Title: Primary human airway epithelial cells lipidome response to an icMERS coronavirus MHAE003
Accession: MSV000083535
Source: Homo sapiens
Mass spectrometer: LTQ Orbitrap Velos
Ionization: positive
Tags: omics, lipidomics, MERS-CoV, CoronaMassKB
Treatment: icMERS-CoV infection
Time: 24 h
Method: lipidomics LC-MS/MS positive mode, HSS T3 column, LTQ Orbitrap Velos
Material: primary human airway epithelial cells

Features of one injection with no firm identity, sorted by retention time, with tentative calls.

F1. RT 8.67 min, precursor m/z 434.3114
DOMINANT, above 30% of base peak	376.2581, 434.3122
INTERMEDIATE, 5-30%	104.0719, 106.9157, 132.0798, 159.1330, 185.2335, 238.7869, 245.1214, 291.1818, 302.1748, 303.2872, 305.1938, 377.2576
Not annotated.

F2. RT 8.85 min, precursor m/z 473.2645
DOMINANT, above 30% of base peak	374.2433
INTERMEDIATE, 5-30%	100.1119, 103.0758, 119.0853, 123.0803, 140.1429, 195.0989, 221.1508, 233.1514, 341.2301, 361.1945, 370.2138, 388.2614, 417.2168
By mass alone: 140.1429 C9H18N+, 119.0853 C9H11+, 103.0758 C5H11O2+, 100.1119 C6H14N+.

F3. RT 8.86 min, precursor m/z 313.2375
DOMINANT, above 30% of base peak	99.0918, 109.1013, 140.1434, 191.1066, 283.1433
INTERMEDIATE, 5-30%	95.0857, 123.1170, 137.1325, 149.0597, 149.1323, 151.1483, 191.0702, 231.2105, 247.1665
Tentative composition C18H33O4+. This spectrum alone may not be enough to confirm it.

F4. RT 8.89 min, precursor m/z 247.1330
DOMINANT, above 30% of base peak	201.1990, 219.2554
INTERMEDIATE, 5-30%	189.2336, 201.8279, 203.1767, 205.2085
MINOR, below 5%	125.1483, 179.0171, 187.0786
The ion is C15H19O3+. A better scan would help confirm this. Much of the strong signal is not assigned to this ion.

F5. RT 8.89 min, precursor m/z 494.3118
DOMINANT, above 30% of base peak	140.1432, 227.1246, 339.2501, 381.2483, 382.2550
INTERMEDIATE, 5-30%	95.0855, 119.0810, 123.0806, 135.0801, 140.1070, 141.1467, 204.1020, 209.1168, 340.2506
Tentative composition C27H44NO7+. A better scan would help confirm this.

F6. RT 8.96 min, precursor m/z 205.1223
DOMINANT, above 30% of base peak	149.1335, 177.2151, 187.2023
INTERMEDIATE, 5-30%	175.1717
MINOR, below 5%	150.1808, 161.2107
The ion is C13H17O2+. A better scan would help confirm this. Much of the strong signal is not assigned to this ion.

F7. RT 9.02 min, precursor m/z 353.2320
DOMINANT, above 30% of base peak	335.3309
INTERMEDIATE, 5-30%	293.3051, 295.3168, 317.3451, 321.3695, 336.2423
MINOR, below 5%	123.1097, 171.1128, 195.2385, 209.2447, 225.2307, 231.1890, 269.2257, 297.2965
The ion is C20H33O5+. A better scan would help confirm this. Much of the strong signal is not assigned to this ion.

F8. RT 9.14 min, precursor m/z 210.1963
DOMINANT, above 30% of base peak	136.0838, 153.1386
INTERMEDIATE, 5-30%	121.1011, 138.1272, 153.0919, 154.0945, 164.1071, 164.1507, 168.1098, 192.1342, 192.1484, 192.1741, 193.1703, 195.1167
Tentative composition C12H24N3+.

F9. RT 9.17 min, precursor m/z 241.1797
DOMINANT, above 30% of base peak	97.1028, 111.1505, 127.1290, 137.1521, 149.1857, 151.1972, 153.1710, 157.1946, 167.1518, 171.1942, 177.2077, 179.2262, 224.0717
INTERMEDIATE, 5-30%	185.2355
The ion is C14H25O3+. A better scan would help confirm this. Much of the strong signal is not assigned to this ion.

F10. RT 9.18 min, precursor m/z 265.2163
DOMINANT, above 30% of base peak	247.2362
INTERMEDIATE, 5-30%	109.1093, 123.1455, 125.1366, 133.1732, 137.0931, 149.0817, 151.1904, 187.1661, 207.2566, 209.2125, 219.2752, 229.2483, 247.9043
The ion is C17H29O2+. A better scan would help confirm this. Much of the strong signal is not assigned to this ion.

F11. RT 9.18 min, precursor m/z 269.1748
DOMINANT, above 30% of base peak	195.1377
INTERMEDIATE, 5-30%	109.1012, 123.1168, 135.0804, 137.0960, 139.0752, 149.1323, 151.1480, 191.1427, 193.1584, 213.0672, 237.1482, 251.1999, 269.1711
C15H25O4+; most likely C15H24O4 as [M+H]+. No structure assigned.
Assigned peaks: 109.1012 C8H13+ | 123.1168 C9H15+ | 135.0804 C9H11O+ | 137.0960 C9H13O+ | 139.0752 C8H11O2+ | 149.1323 C11H17+ | 151.1480 C11H19+ | 191.1427 C13H19O+ loss of C2H6O3 | 193.1584 C13H21O+ loss of C2H4O3 | 195.1377 C12H19O2+ loss of C3H6O2 | 237.1482 C14H21O3+ loss of CH4O

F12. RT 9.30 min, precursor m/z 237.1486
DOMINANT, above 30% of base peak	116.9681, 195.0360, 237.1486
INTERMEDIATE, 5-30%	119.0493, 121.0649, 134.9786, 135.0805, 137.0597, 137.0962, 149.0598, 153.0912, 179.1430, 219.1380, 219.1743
C14H21O3+; most likely C14H20O3 as [M+H]+. No structure assigned.

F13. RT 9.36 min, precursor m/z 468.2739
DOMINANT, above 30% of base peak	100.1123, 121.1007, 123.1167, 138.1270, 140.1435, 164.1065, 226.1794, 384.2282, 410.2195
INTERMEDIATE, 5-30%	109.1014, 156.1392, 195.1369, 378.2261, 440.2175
By mass alone: 156.1392 C9H18NO+, 140.1435 C9H18N+, 138.1270 C9H16N+, 123.1167 C9H15+, 121.1007 C9H13+, 109.1014 C8H13+, 100.1123 C6H14N+.

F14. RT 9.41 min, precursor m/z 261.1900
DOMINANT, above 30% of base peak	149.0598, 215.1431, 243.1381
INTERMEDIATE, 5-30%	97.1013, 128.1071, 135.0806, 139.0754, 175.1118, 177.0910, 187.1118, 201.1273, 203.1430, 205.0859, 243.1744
By mass alone: 97.1013 C7H13+.

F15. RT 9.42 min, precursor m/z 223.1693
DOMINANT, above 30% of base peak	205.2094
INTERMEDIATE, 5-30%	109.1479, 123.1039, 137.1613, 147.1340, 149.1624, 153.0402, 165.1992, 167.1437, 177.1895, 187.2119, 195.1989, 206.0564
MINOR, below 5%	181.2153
The ion is C14H23O2+. A better scan would help confirm this. Much of the strong signal is not assigned to this ion.

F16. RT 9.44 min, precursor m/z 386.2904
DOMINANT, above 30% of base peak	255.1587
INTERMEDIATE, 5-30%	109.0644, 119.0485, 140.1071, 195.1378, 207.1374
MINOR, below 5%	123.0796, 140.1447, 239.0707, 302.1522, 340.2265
Candidate ion formulas, none certain: C21H40NO5+, score 0.65. Under C21H40NO5+: main product ions: 255.1587 C14H23O4+, 207.1374 C13H19O2+, 195.1378 C12H19O2+, 140.1071 C8H14NO+, 119.0485 C8H7O+, 109.0644 C7H9O+.

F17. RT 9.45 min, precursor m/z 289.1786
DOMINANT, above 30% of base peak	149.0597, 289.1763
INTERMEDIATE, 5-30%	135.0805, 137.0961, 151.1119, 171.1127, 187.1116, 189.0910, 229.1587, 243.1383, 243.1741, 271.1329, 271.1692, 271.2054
Losses from the precursor: H2O to 271.1692, CH2O2 to 243.1741, C2H6O to 243.1383, C2H4O2 to 229.1587.

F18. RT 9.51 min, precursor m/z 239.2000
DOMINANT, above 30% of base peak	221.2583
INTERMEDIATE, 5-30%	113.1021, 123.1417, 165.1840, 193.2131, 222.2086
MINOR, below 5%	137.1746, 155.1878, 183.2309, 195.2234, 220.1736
Tentative composition C15H27O2+. A better scan would help confirm this. Much of the strong signal is not assigned to this ion.

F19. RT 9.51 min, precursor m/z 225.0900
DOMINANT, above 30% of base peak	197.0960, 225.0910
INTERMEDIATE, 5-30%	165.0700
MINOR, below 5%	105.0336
Tentatively methyl 2-hydroxy-2,2-diphenylacetate, COC(=O)C(O)(c1ccccc1)c1ccccc1 (C15H14O3, [M+H-H2O]+).
Assigned peaks: 105.0336 C7H5O+ | 165.0700 C13H9+ loss of C2H4O2 | 197.0960 C14H13O+ loss of CO | 225.0910 C15H13O2+ precursor
Chance of each structure for C15H14O3 [M+H-H2O]+: methyl 2-hydroxy-2,2-diphenylacetate, COC(=O)C(O)(c1ccccc1)c1ccccc1 (69%) | not listed (31%)

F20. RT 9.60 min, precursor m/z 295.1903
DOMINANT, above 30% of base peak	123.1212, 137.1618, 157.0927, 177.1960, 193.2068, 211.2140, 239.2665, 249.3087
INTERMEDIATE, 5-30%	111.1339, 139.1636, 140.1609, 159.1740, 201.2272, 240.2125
The ion is C17H27O4+. A better scan would help confirm this. Much of the strong signal is not assigned to this ion.

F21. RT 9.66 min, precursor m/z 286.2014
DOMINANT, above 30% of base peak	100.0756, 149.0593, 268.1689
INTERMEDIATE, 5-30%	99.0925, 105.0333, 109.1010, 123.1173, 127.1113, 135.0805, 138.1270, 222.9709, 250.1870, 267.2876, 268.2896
By mass alone: 138.1270 C9H16N+, 123.1173 C9H15+, 109.1010 C8H13+, 99.0925 C5H11N2+.

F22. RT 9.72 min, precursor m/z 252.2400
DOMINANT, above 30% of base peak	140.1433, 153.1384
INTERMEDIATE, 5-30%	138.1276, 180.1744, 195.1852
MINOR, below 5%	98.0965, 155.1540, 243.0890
C15H30N3+; most likely C15H29N3 as [M+H]+. No structure assigned.
Assigned peaks: 138.1276 C9H16N+ | 140.1433 C9H18N+ | 153.1384 C9H17N2+ loss of C6H13N | 155.1540 C9H19N2+ loss of C6H11N | 180.1744 C12H22N+ loss of C3H8N2 | 195.1852 C12H23N2+ loss of C3H7N

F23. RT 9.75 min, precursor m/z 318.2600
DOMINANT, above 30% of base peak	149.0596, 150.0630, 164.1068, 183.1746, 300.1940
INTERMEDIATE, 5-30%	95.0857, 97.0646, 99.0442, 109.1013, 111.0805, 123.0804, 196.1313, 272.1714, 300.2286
By mass alone: 109.1013 C8H13+, 95.0857 C7H11+.

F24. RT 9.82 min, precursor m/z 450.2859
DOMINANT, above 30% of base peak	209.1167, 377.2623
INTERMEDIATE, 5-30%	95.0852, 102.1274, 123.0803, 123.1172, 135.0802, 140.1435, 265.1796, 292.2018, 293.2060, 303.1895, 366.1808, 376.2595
By mass alone: 140.1435 C9H18N+, 123.1172 C9H15+, 102.1274 C6H16N+, 95.0852 C7H11+.

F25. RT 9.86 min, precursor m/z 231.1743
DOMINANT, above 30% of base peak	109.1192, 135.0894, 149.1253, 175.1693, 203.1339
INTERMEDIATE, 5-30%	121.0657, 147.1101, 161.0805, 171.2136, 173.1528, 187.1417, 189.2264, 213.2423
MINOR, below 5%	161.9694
The ion is C16H23O+. A better scan would help confirm this. Much of the strong signal is not assigned to this ion.

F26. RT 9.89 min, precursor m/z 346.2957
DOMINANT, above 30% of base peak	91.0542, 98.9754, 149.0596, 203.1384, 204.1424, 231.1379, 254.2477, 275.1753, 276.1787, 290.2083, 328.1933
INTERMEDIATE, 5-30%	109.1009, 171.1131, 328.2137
By mass alone: 109.1009 C8H13+, 91.0542 C7H7+. Possible markers: 91.0542 (benzyl or tropylium).

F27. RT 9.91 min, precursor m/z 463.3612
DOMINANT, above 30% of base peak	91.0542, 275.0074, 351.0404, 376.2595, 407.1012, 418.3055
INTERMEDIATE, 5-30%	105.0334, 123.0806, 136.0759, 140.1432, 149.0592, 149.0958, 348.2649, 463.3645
Losses from the precursor: C2H7N to 418.3055. By mass alone: 140.1432 C9H18N+, 91.0542 C7H7+. Possible markers: 91.0542 (benzyl or tropylium).

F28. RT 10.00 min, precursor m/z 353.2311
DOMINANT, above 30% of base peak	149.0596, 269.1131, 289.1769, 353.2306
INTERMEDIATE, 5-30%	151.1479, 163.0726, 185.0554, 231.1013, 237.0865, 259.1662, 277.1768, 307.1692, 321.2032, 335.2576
By mass alone: 151.1479 C11H19+.

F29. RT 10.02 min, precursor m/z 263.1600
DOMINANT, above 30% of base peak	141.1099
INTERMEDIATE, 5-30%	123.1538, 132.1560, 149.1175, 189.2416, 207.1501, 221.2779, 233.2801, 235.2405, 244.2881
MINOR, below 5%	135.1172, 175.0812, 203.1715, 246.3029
Tentative composition C14H24NaO3+. This ion alone may not settle the call. Much of the strong signal is not assigned to this ion.
